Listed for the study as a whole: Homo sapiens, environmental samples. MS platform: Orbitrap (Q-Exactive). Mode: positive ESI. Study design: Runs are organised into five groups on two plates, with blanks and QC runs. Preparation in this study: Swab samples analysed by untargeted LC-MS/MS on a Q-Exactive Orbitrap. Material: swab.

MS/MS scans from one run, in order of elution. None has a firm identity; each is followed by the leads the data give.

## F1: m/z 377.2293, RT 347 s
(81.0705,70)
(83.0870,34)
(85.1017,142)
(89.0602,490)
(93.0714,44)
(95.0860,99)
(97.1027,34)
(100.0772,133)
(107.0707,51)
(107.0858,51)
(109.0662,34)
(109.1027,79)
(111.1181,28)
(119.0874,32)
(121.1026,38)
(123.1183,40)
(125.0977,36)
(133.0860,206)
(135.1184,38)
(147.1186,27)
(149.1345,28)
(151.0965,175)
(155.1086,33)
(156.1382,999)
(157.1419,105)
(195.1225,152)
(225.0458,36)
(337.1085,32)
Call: Tentative composition C20H34NaO5+. Another ion of the same compound would help confirm this. Much of the strong signal is not assigned to this ion.

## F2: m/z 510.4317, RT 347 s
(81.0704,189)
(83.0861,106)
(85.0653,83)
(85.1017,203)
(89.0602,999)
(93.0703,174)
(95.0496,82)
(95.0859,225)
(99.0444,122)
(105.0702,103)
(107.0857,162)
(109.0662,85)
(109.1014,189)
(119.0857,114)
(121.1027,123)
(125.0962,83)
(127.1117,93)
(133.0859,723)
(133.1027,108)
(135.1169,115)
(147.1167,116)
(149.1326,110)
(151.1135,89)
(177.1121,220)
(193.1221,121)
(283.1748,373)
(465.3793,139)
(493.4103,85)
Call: Low-mass fragments fit 149.1326 C11H17+, 147.1167 C11H15+, 135.1169 C10H15+, 127.1117 C8H15O+, 119.0857 C9H11+, 109.1014 C8H13+, 107.0857 C8H11+, 105.0702 C8H9+, 99.0444 C5H7O2+, 95.0859 C7H11+, 95.0496 C6H7O+, 93.0703 C7H9+, 89.0602 C4H9O2+, 85.1017 C6H13+, 85.0653 C5H9O+, 83.0861 C6H11+, 81.0704 C6H9+. Possible markers: 89.0602 (polyethylene glycol unit).

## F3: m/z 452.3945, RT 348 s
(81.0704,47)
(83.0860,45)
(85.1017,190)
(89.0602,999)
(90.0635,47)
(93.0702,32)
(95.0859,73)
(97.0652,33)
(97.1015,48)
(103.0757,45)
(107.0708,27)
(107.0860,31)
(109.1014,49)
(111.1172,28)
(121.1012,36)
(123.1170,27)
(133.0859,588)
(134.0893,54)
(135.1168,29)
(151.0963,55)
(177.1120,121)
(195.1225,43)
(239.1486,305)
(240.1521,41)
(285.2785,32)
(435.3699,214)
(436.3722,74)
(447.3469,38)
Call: [M+NH4]+ of C24H50O6; a weak lead is CCCCCCCCCCCCCCOCCOCCOCCOCCOCCO or something close to it. Class: Organooxygen compounds.
Chance of each structure for C24H50O6 [M+NH4]+: 53% CCCCCCCCCCCCCCOCCOCCOCCOCCOCCO | 47% not listed
Peaks: 81.0704 = C6H9+ | 83.0860 = C6H11+ | 85.1017 = C6H13+ | 95.0859 = C7H11+ | 97.1015 = C7H13+ | 103.0757 = C5H11O2+ | 109.1014 = C8H13+ | 151.0963 = C6H15O4+ | 195.1225 = C8H19O5+ | 239.1486 = C10H23O6+ | 435.3699 = C24H51O6+ (NH3 lost)

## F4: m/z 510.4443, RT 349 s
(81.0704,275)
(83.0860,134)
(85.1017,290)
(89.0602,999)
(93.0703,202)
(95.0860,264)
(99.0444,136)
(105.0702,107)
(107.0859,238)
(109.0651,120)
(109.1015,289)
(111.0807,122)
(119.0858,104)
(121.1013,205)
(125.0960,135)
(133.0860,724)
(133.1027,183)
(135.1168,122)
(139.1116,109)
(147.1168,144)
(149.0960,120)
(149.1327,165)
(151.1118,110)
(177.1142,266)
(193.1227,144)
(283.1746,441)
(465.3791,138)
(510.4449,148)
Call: Low-mass fragments fit 151.1118 C10H15O+, 149.1327 C11H17+, 147.1168 C11H15+, 135.1168 C10H15+, 119.0858 C9H11+, 111.0807 C7H11O+, 109.1015 C8H13+, 109.0651 C7H9O+, 107.0859 C8H11+, 105.0702 C8H9+, 99.0444 C5H7O2+, 95.0860 C7H11+, 93.0703 C7H9+, 89.0602 C4H9O2+, 85.1017 C6H13+, 83.0860 C6H11+, 81.0704 C6H9+. Possible markers: 89.0602 (polyethylene glycol unit).

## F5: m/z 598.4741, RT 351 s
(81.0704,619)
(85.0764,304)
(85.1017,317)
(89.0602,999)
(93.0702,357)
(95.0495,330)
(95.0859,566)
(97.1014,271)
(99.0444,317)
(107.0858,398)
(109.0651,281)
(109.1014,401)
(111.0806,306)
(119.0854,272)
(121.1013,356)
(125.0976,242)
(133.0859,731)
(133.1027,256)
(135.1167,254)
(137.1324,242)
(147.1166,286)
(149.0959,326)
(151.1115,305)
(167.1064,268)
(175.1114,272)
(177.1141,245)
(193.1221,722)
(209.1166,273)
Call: Low-mass fragments fit 147.1166 C11H15+, 137.1324 C10H17+, 135.1167 C10H15+, 119.0854 C9H11+, 111.0806 C7H11O+, 109.1014 C8H13+, 109.0651 C7H9O+, 107.0858 C8H11+, 99.0444 C5H7O2+, 97.1014 C7H13+, 95.0859 C7H11+, 95.0495 C6H7O+, 93.0702 C7H9+, 89.0602 C4H9O2+, 85.1017 C6H13+, 85.0764 C4H9N2+, 81.0704 C6H9+. Possible markers: 89.0602 (polyethylene glycol unit).

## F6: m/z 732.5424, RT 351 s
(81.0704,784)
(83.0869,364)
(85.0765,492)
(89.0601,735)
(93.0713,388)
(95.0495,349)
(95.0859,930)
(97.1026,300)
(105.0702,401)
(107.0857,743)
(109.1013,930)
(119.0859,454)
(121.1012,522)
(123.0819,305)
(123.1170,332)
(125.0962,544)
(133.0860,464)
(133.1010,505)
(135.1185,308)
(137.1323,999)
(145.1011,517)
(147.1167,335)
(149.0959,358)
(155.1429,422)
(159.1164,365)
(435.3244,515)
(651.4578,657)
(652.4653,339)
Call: Low-mass fragments fit 159.1164 C12H15+, 147.1167 C11H15+, 145.1011 C11H13+, 137.1323 C10H17+, 123.1170 C9H15+, 119.0859 C9H11+, 109.1013 C8H13+, 107.0857 C8H11+, 105.0702 C8H9+, 95.0859 C7H11+, 95.0495 C6H7O+, 89.0601 C4H9O2+, 85.0765 C4H9N2+, 81.0704 C6H9+. Possible markers: 89.0601 (polyethylene glycol unit).

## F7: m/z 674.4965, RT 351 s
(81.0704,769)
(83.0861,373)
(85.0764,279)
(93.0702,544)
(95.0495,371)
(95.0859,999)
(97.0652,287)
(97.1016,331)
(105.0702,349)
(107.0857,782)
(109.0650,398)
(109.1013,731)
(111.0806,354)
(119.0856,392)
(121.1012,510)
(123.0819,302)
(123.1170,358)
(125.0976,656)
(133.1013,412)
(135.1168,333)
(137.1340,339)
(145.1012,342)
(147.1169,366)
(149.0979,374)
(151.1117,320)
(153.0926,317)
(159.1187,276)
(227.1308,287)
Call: Ranked ion formulas (unconfirmed): C40H68NO7+ (score 0.61, explains 85%). Top candidate: [M+H]+ of C40H67NO7. Under C40H68NO7+: fragment formulas: 151.1117 C10H15O+, 147.1169 C11H15+, 145.1012 C11H13+, 135.1168 C10H15+, 123.1170 C9H15+, 119.0856 C9H11+, 111.0806 C7H11O+, 109.1013 C8H13+, 109.0650 C7H9O+, 107.0857 C8H11+, 105.0702 C8H9+, 97.1016 C7H13+, 97.0652 C6H9O+, 95.0859 C7H11+, 95.0495 C6H7O+, 93.0702 C7H9+, 83.0861 C6H11+, 81.0704 C6H9+.

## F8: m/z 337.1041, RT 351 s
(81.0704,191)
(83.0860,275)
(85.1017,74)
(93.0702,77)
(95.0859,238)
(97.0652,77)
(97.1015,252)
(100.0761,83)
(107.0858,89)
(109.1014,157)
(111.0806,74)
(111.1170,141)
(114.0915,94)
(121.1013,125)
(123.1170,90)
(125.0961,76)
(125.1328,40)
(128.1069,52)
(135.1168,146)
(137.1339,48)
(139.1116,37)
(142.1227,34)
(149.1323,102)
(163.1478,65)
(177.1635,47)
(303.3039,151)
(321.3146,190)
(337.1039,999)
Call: Likely Diethylene glycol dibenzoate, O=C(OCCOCCOC(=O)c1ccccc1)c1ccccc1 (C18H18O5, [M+Na]+). Another ion of the same compound would help confirm this.
Peaks: 81.0704 = C6H9+ | 83.0860 = C6H11+ | 85.1017 = C6H13+ | 93.0702 = C7H9+ | 95.0859 = C7H11+ | 97.0652 = C6H9O+ | 97.1015 = C7H13+ | 107.0858 = C8H11+ | 109.1014 = C8H13+ | 111.0806 = C7H11O+ | 135.1168 = C10H15+ | 337.1039 = precursor

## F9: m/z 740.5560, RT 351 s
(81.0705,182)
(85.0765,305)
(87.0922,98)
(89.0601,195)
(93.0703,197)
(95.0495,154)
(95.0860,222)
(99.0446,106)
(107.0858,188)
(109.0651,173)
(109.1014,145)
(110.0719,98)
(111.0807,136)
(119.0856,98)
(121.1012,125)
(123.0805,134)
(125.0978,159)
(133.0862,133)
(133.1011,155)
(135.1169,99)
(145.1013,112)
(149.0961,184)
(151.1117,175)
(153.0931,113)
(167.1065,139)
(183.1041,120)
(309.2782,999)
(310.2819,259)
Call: Low-mass fragments fit 151.1117 C10H15O+, 145.1013 C11H13+, 135.1169 C10H15+, 119.0856 C9H11+, 111.0807 C7H11O+, 109.1014 C8H13+, 109.0651 C7H9O+, 107.0858 C8H11+, 99.0446 C5H7O2+, 95.0860 C7H11+, 95.0495 C6H7O+, 93.0703 C7H9+, 89.0601 C4H9O2+, 87.0922 C4H11N2+, 85.0765 C4H9N2+, 81.0705 C6H9+. Possible markers: 89.0601 (polyethylene glycol unit).

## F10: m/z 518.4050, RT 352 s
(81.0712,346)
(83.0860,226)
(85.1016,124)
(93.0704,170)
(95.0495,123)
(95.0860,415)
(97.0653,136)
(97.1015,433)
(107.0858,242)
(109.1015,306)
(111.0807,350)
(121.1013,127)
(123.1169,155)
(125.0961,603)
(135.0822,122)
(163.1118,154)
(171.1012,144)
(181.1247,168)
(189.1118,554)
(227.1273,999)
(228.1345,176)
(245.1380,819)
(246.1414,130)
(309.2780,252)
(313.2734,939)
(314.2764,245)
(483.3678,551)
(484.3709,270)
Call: Tentative composition C28H56NO7+.
Peaks: 83.0860 = C6H11+ | 85.1016 = C6H13+ | 93.0704 = C7H9+ | 95.0495 = C6H7O+ | 95.0860 = C7H11+ | 97.0653 = C6H9O+ | 97.1015 = C7H13+ | 107.0858 = C8H11+ | 109.1015 = C8H13+ | 111.0807 = C7H11O+ | 123.1169 = C9H15+ | 163.1118 = C11H15O+ | 171.1012 = C9H15O3+ | 189.1118 = C9H17O4+ | 227.1273 = C12H19O4+ | 245.1380 = C12H21O5+ | 309.2780 = C20H37O2+ | 313.2734 = C19H37O3+ | 483.3678 = C28H51O6+ (H2O + NH3 lost)

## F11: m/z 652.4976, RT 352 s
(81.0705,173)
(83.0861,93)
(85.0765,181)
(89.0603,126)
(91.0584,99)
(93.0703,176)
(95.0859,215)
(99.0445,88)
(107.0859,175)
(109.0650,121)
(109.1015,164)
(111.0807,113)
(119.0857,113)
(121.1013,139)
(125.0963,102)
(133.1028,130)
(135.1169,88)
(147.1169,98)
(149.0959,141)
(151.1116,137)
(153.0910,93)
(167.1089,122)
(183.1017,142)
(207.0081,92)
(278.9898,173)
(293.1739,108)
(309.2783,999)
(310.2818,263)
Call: Tentative composition C34H70NO10+. Another ion of the same compound would help confirm this.
Peaks: 81.0705 = C6H9+ | 83.0861 = C6H11+ | 93.0703 = C7H9+ | 95.0859 = C7H11+ | 99.0445 = C5H7O2+ | 107.0859 = C8H11+ | 109.0650 = C7H9O+ | 109.1015 = C8H13+ | 111.0807 = C7H11O+ | 119.0857 = C9H11+ | 135.1169 = C10H15+ | 147.1169 = C11H15+ | 151.1116 = C10H15O+ | 183.1017 = C10H15O3+ | 293.1739 = C17H25O4+ | 309.2783 = C20H37O2+

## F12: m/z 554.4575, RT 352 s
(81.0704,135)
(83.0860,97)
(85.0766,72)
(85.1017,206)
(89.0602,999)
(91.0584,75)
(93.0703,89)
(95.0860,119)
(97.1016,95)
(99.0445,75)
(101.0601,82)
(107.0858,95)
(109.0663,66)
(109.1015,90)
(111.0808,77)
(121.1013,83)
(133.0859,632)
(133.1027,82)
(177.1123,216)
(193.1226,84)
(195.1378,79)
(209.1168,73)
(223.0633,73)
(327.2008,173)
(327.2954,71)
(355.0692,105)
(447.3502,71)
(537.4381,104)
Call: Low-mass fragments fit 111.0808 C7H11O+, 109.1015 C8H13+, 107.0858 C8H11+, 101.0601 C5H9O2+, 99.0445 C5H7O2+, 97.1016 C7H13+, 95.0860 C7H11+, 93.0703 C7H9+, 89.0602 C4H9O2+, 85.1017 C6H13+, 85.0766 C4H9N2+, 83.0860 C6H11+, 81.0704 C6H9+. Possible markers: 89.0602 (polyethylene glycol unit).

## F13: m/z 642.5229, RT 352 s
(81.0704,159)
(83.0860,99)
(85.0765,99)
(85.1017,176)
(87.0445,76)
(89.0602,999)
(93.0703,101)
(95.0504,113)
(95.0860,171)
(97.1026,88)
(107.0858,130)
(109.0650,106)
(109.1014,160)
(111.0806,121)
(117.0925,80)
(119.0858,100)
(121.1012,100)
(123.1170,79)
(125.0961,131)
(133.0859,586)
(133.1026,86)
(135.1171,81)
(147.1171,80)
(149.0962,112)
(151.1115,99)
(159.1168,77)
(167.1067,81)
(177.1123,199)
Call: Low-mass fragments fit 159.1168 C12H15+, 147.1171 C11H15+, 135.1171 C10H15+, 123.1170 C9H15+, 119.0858 C9H11+, 111.0806 C7H11O+, 109.1014 C8H13+, 109.0650 C7H9O+, 107.0858 C8H11+, 95.0860 C7H11+, 93.0703 C7H9+, 89.0602 C4H9O2+, 87.0445 C4H7O2+, 85.1017 C6H13+, 85.0765 C4H9N2+, 83.0860 C6H11+, 81.0704 C6H9+. Possible markers: 89.0602 (polyethylene glycol unit).

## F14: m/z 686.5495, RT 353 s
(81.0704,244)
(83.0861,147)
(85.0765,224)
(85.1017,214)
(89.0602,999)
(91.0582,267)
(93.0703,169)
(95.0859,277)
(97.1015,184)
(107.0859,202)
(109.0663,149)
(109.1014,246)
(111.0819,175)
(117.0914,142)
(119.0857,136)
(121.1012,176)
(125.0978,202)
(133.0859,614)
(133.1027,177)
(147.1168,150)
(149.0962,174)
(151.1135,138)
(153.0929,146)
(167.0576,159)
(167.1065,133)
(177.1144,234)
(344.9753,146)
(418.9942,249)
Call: Low-mass fragments fit 147.1168 C11H15+, 119.0857 C9H11+, 117.0914 C6H13O2+, 109.1014 C8H13+, 107.0859 C8H11+, 97.1015 C7H13+, 95.0859 C7H11+, 93.0703 C7H9+, 89.0602 C4H9O2+, 85.1017 C6H13+, 85.0765 C4H9N2+, 83.0861 C6H11+, 81.0704 C6H9+. Possible markers: 89.0602 (polyethylene glycol unit).

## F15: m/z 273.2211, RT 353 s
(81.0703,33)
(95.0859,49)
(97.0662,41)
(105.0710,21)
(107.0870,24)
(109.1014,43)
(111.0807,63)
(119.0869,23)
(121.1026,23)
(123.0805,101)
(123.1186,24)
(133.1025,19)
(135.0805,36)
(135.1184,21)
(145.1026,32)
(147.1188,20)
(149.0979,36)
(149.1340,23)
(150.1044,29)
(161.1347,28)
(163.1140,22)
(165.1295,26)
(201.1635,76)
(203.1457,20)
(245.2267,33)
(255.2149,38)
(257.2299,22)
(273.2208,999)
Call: C19H29O+; most likely C19H28O as [M+H]+. No structure assigned.

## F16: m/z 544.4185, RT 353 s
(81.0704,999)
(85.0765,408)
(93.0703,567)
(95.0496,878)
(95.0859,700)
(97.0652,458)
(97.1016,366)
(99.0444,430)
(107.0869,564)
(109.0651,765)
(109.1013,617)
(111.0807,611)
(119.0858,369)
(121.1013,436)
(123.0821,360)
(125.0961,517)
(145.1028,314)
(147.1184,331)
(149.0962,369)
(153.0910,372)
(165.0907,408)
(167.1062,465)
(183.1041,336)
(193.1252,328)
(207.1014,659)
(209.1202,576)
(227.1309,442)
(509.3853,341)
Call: The ion is C30H58NO7+. A better scan would help confirm this.
Peaks: 81.0704 = C6H9+ | 93.0703 = C7H9+ | 95.0496 = C6H7O+ | 95.0859 = C7H11+ | 97.0652 = C6H9O+ | 97.1016 = C7H13+ | 99.0444 = C5H7O2+ | 109.0651 = C7H9O+ | 109.1013 = C8H13+ | 111.0807 = C7H11O+ | 119.0858 = C9H11+ | 165.0907 = C10H13O2+ | 167.1062 = C10H15O2+ | 183.1041 = C13H13N+• | 207.1014 = C12H15O3+ | 209.1202 = C15H15N+• | 227.1309 = C15H17NO+• | 509.3853 = C30H53O6+ (H2O + NH3 lost)

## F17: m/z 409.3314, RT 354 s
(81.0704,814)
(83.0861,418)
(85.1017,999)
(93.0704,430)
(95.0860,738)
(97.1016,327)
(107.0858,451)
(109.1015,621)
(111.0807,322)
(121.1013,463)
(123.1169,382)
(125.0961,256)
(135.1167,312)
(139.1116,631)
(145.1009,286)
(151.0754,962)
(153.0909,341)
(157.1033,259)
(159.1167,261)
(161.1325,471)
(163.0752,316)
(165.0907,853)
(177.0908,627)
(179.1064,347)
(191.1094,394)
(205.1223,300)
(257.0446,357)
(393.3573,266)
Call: C25H45O4+; most likely C25H44O4 as [M+H]+. No structure assigned.
Peaks: 81.0704 = C6H9+ | 83.0861 = C6H11+ | 85.1017 = C6H13+ | 93.0704 = C7H9+ | 95.0860 = C7H11+ | 97.1016 = C7H13+ | 107.0858 = C8H11+ | 109.1015 = C8H13+ | 111.0807 = C7H11O+ | 123.1169 = C9H15+ | 135.1167 = C10H15+ | 139.1116 = C9H15O+ | 145.1009 = C11H13+ | 151.0754 = C9H11O2+ | 159.1167 = C12H15+ | 161.1325 = C12H17+ | 163.0752 = C10H11O2+ | 165.0907 = C10H13O2+ | 177.0908 = C11H13O2+ | 179.1064 = C11H15O2+ | 205.1223 = C13H17O2+

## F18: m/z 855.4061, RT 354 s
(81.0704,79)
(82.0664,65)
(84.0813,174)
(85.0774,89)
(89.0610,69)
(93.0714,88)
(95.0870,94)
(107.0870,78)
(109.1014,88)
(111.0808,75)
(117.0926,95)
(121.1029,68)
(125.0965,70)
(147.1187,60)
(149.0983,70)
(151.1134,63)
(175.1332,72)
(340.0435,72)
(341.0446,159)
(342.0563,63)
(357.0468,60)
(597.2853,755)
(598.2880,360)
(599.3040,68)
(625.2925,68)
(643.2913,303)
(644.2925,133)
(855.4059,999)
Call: Low-mass fragments fit 111.0808 C7H11O+, 109.1014 C8H13+, 84.0813 C5H10N+, 81.0704 C6H9+. Possible markers: 84.0813 (lysine or pipecolate immonium).

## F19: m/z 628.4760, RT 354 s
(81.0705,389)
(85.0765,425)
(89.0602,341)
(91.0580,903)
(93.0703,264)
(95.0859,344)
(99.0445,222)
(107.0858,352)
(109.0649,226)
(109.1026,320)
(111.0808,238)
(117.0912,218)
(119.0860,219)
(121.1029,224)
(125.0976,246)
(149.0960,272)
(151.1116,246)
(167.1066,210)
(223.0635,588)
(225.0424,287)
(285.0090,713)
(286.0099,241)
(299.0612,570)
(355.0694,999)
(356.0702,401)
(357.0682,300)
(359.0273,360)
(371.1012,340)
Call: The ion is C35H66NO8+. A better scan would help confirm this.
